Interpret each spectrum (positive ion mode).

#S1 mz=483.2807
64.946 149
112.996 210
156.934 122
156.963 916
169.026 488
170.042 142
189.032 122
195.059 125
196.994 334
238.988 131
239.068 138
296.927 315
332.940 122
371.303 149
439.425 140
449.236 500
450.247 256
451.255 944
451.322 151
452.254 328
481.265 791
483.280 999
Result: Losses from the precursor: CH4O to 451.255. Eluted at 10.6 min.

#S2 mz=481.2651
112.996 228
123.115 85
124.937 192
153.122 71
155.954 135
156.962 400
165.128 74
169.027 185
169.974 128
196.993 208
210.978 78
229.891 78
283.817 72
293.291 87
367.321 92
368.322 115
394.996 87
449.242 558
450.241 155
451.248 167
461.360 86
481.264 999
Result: Small ions: 165.128 C11H17O+. Eluted at 10.7 min.

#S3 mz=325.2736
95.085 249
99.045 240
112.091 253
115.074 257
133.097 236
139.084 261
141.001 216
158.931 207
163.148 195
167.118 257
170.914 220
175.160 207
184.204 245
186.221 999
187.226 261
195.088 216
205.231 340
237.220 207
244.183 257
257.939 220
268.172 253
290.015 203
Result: Small ions: 163.148 C12H19+, 99.045 C5H7O2+, 95.085 C7H11+. Eluted at 10.8 min.

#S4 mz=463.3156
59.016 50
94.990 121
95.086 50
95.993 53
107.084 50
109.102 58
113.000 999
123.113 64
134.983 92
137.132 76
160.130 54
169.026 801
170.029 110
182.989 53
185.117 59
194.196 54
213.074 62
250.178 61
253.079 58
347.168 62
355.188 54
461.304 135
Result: Small ions: 109.102 C8H13+, 95.086 C7H11+. Tentative formulas, best first: C24H48O6P+, score 0.33. Eluted at 11.0 min.

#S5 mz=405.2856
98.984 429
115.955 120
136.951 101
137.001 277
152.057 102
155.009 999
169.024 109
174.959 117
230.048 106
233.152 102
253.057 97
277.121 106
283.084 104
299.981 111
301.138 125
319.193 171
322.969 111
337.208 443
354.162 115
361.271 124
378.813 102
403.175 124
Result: Not annotated. Eluted at 11.1 min.

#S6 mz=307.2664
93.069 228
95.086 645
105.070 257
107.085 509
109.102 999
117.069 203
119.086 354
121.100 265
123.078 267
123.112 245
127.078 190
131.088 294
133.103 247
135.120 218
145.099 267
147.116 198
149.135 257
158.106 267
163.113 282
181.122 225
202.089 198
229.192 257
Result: Small ions: 107.085 C8H11+, 105.070 C8H9+, 95.086 C7H11+, 93.069 C7H9+. Eluted at 11.3 min.

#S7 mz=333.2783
91.053 218 C7H7+
93.070 397 C7H9+
95.084 325 C7H11+
105.070 371 C8H9+
107.085 210 C8H11+
109.099 456
121.100 779 C9H13+
131.084 204 C10H11+
133.100 433 C10H13+
135.117 811 C10H15+
149.132 231 C11H17+
163.111 306 C11H15O+
163.148 180 C12H19+
173.132 203 C13H17+
177.164 281 C13H21+
191.177 466
199.143 176
205.195 225 C15H25+
221.153 306 C14H21O2+
235.167 234 C15H23O2+
249.188 248
333.276 999 C22H37O2+ (precursor)
Result: Probably FA 22:4, C22H36O2, as [M+H]+. Estimated probability 0.71. Eluted at 11.6 min.

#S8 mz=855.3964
109.027 50 C6H5O2+
110.033 19
127.040 21 C6H7O3+
181.082 20 C8H14NaO3+
197.079 59
199.018 15
237.071 117
238.079 23
253.174 15
267.120 33
268.118 21
285.138 15
307.116 31
309.130 20
377.158 27
395.169 121
396.167 42
413.174 55
483.220 57
484.223 44
767.339 65 C36H56NaO16+
855.395 999 C40H64NaO18+ (precursor)
Result: Best ion formula, uncertain: C40H64NaO18+. Estimated probability 0.80. Eluted at 11.7 min.

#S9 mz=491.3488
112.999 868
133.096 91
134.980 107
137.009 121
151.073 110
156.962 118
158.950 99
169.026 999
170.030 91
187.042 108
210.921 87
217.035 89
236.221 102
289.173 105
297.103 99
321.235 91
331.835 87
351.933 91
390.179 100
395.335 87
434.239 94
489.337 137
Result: Small ions: 133.096 C5H13N2O2+. Eluted at 12.1 min.

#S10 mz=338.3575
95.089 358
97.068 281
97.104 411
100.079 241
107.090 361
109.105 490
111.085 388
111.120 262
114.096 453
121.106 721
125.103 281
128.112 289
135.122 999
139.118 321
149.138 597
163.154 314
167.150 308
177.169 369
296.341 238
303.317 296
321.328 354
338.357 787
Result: No annotation. Eluted at 12.5 min.

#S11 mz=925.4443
109.027 31 C6H5O2+
127.038 8 C6H7O3+
181.084 18
197.081 86 C10H13O4+
198.085 21
219.064 101
220.064 12
267.123 82 C14H19O5+
268.129 11
289.107 11 C16H17O5+
307.116 39
377.160 18 C20H25O7+
378.161 9
395.166 32
465.210 75
466.217 15
483.222 145
484.226 27
679.300 13
837.388 42
838.391 19
925.445 999 C44H70NaO19+ (precursor)
Result: Tentatively CC(C)C(=O)OCC1OC(OC2C(COC(=O)C(C)C)OC(OC(=O)C(C)C)C(OC(=O)C(C)C)C2OC(=O)C(C)C)C(OC(=O)C(C)C)C(OC(=O)C(C)C)C1OC(=O)C(C)C or a related isomer (C44H70O19, [M+Na]+). Class: Organooxygen compounds. Estimated probability 0.51. Eluted at 13.0 min.
Ranked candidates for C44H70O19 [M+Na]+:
- CC(C)C(=O)OCC1OC(OC2(COC(=O)C(C)C)OC(COC(=O)C(C)C)C(OC(=O)C(C)C)C2OC(=O)C(C)C)C(OC(=O)C(C)C)C(OC(=O)C(C)C)C1OC(=O)C(C)C 24%
- CCCC(=O)OCC1OC(OC2C(COC(=O)CCC)OC(COC(=O)CCC)(OC(=O)CCC)C2OC(=O)CCC)C(OC(=O)CCC)C(OC(=O)CCC)C1OC(=O)CCC 11%
- CC(C)C(=O)OCC1OC(OC2C(COC(=O)C(C)C)OC(OC(=O)C(C)C)C(OC(=O)C(C)C)C2OC(=O)C(C)C)C(OC(=O)C(C)C)C(OC(=O)C(C)C)C1OC(=O)C(C)C 8%
- CC(C)C(=O)OCC1OC(OC2OC(COC(=O)C(C)C)C(OC(=O)C(C)C)C(OC(=O)C(C)C)C2OC(=O)C(C)C)C(OC(=O)C(C)C)C(OC(=O)C(C)C)C1OC(=O)C(C)C 7%
- CCCC(=O)OCC1OC(OC2(COC(=O)CCC)OC(COC(=O)CCC)C(OC(=O)CCC)C2OC(=O)CCC)C(OC(=O)CCC)C(OC(=O)CCC)C1OC(=O)CCC 7%
- other 43%

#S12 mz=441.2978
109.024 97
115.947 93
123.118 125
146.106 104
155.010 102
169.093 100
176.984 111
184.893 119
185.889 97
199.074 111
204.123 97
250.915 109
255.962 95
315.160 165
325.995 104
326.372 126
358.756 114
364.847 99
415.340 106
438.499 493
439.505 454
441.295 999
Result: Best ion formula, uncertain: C26H42NaO4+. This ion alone may not settle the call. Some main peaks are unassigned, so the spectrum may be mixed. Eluted at 13.2 min.

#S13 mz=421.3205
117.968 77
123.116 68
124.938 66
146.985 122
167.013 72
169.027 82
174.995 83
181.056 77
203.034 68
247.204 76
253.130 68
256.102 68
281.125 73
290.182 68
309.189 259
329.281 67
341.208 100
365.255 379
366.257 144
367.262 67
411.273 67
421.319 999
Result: Small ions: 123.116 C9H15+. Eluted at 13.4 min.

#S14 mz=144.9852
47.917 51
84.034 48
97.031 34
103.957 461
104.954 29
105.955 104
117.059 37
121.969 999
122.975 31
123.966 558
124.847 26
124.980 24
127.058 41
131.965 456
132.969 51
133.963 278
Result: Likely inorganic or metal-containing ion. Estimated probability 0.80. Eluted at 13.7 min.

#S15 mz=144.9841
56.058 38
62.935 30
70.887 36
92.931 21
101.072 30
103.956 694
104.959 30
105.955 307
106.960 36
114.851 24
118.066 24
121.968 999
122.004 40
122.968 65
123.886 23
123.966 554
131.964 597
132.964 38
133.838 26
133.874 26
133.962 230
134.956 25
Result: Likely inorganic or metal-containing ion. Estimated probability 0.80. Eluted at 14.3 min.

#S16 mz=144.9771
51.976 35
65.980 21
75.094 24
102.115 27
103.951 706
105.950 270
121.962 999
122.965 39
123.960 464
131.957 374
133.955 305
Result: Likely inorganic or metal-containing ion. Estimated probability 0.80. Eluted at 15.3 min.

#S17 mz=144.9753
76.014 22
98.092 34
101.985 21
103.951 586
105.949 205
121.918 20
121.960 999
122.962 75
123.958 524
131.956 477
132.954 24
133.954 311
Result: Likely inorganic or metal-containing ion. Estimated probability 0.80. Eluted at 15.9 min.

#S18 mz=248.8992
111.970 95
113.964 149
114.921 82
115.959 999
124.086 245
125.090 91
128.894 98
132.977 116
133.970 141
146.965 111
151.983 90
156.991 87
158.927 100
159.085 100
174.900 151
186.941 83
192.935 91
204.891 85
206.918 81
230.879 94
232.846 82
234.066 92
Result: Losses from the precursor: C2H2O3 to 174.900. Eluted at 16.7 min.

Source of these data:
Organism: Homo sapiens
Mass spectrometer: maXis
Sample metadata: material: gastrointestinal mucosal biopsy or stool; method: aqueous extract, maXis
Title: Human dataset
MassIVE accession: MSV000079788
